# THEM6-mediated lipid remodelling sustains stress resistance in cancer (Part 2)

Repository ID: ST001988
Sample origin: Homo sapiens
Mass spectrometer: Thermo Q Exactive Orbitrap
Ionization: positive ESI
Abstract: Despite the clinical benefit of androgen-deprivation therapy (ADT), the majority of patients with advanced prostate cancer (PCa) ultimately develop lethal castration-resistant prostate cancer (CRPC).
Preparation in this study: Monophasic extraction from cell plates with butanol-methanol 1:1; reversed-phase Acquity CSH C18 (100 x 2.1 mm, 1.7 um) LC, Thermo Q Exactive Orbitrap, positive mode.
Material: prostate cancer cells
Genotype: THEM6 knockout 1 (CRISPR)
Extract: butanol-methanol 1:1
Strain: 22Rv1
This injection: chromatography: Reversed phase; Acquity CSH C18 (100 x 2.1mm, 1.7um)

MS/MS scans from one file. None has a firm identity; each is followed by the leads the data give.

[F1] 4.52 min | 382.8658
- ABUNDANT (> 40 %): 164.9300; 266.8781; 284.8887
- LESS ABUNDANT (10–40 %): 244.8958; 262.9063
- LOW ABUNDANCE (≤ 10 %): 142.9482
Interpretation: Reads as inorganic or metal-containing ion.

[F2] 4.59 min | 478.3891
- ABUNDANT (> 40 %): 88.1122 [C5H14N+]
- LOW ABUNDANCE (≤ 10 %): 95.0374; 165.2086; 267.7848
Interpretation: Ion formula probably C29H52NO4+. Class: Steroids and steroid derivatives.

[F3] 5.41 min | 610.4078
- ABUNDANT (> 40 %): 425.3990 [C27H53O3+]
- LESS ABUNDANT (10–40 %): 88.0393 [C3H6NO2+]; 106.0498 [C3H8NO3+]; 155.0106 [C3H8O5P+]
- LOW ABUNDANCE (≤ 10 %): 60.0448; 94.9889 [CH4O3P+]; 266.7131; 347.9131; 438.3909; 512.3687
Interpretation: A weak lead: LPS 24:0, C30H60NO9P, [M+H]+.

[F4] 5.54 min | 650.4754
- ABUNDANT (> 40 %): 184.0733 [C5H15NO4P+]
- LOW ABUNDANCE (≤ 10 %): 91.3675
Interpretation: C34H69NO8P+; most likely C34H68NO8P as [M+H]+. No structure assigned.

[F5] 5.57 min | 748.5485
- ABUNDANT (> 40 %): 184.0731 [C5H15NO4P+]
Interpretation: A weak lead: PS O-34:1, C40H78NO9P, [M+H]+.

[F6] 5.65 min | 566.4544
- ABUNDANT (> 40 %): 104.1071 [C5H14NO+]
- LESS ABUNDANT (10–40 %): 566.4551 [C30H65NO6P+ (precursor)]
- LOW ABUNDANCE (≤ 10 %): 184.0738 [C5H15NO4P+]; 464.1624; 499.3913
Interpretation: Likely the lipid LPC O-22:0 (C30H64NO6P, [M+H]+).

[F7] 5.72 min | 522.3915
- ABUNDANT (> 40 %): 350.3786 [C24H48N+]; 368.3875 [C24H50NO+]; 504.3795 [C27H55NO5P+]; 522.3930 [C27H57NO6P+ (precursor)]
- LESS ABUNDANT (10–40 %): 448.3545 [C24H51NO4P+]
- LOW ABUNDANCE (≤ 10 %): 59.0819; 119.8887; 177.0510; 379.7421
Interpretation: A weak lead: LPE O-22:1, C27H56NO6P, [M+H]+.

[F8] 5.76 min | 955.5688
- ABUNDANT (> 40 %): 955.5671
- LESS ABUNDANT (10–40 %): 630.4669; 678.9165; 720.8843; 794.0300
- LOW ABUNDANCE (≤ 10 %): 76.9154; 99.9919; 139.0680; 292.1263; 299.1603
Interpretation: Ion formula probably C56H84KO10+. Another ion of the same compound would help confirm this.

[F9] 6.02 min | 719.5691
- ABUNDANT (> 40 %): 184.0735 [C5H15NO4P+]
- LOW ABUNDANCE (≤ 10 %): 59.0496 [C3H7O+]; 117.8741; 403.9091; 609.0754
Interpretation: C39H80N2O7P+; most likely C39H79N2O7P as [M+H]+. No structure assigned.

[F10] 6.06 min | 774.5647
- ABUNDANT (> 40 %): 184.0733 [C5H15NO4P+]
- LOW ABUNDANCE (≤ 10 %): 774.5629 [C42H81NO9P+ (precursor)]
Interpretation: C42H81NO9P+; most likely C42H80NO9P as [M+H]+. No structure assigned.

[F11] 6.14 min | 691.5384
- ABUNDANT (> 40 %): 184.0733 [C5H15NO4P+]
- LOW ABUNDANCE (≤ 10 %): 59.0495; 418.6684; 538.3079
Interpretation: Likely the lipid SM 32:1;O3 (C37H75N2O7P, [M+H]+).

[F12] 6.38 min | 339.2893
- ABUNDANT (> 40 %): 83.0855 [C6H11+]; 95.0856 [C7H11+]; 97.1013 [C7H13+]; 304.3083; 322.3187; 339.2892 [C21H39O3+ (precursor)]
- LESS ABUNDANT (10–40 %): 57.0703 [C4H9+]; 67.0543 [C5H7+]; 69.0702 [C5H9+]; 71.0857 [C5H11+]; 81.0699 [C6H9+]; 85.1011 [C6H13+]; 98.1044; 100.0759; 109.1013 [C8H13+]; 111.1167 [C8H15+]; 114.0915; 121.1014 [C9H13+]; 123.1170 [C9H15+]; 125.0961 [C8H13O+]; 128.1068; 135.1165 [C10H15+]; 149.1326 [C11H17+]
- LOW ABUNDANCE (≤ 10 %): 84.0889; 86.0602; 96.0888; 97.0654 [C6H9O+]; 107.0858 [C8H11+]; 110.1047; 112.1197; 124.1198; 125.1318 [C9H17+]; 136.1206; 139.1119 [C9H15O+]; 153.1274 [C10H17O+]; 303.3042
Interpretation: Ion formula C21H39O3+; adduct and structure open.

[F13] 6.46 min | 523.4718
- ABUNDANT (> 40 %): 523.4720 [C33H63O4+ (precursor)]
- LESS ABUNDANT (10–40 %): 57.0701 [C4H9+]; 71.0855 [C5H11+]; 85.1011 [C6H13+]; 95.0856 [C7H11+]; 109.1010 [C8H13+]; 211.2067
- LOW ABUNDANCE (≤ 10 %): 57.0418; 81.0698 [C6H9+]; 83.0859 [C6H11+]; 88.9732; 92.9977; 93.9793; 138.8210; 387.8820
Interpretation: Ion formula C33H63O4+; adduct and structure open.

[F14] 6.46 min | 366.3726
- ABUNDANT (> 40 %): 331.3365 [C24H43+]; 349.3457 [C24H45O+]; 366.3728 [C24H48NO+ (precursor)]
- LESS ABUNDANT (10–40 %): 57.0702 [C4H9+]; 71.0859 [C5H11+]; 83.0855 [C6H11+]; 97.1013 [C7H13+]; 109.1013 [C8H13+]; 128.1071 [C7H14NO+]; 149.1329 [C11H17+]; 163.1474 [C12H19+]; 231.9632
- LOW ABUNDANCE (≤ 10 %): 52.9557; 95.0854 [C7H11+]; 111.1176 [C8H15+]; 126.1507; 180.7887
Interpretation: A weak lead: FA 24:1 amide, C24H47NO, [M+H]+.

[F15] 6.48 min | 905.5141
- ABUNDANT (> 40 %): 283.0186 [C6H13NaO9P+]
- LESS ABUNDANT (10–40 %): 645.4779
- LOW ABUNDANCE (≤ 10 %): 77.9285; 127.0408; 129.8959; 322.2093; 822.8583
Interpretation: C47H79NaO13P+; most likely C47H79O13P as [M+Na]+. No structure assigned.

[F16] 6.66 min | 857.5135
- ABUNDANT (> 40 %): 283.0189 [C6H13NaO9P+]
- LESS ABUNDANT (10–40 %): 575.5032
- LOW ABUNDANCE (≤ 10 %): 84.2946; 222.4741; 273.5912
Interpretation: C43H79NaO13P+; most likely C43H79O13P as [M+Na]+. No structure assigned.
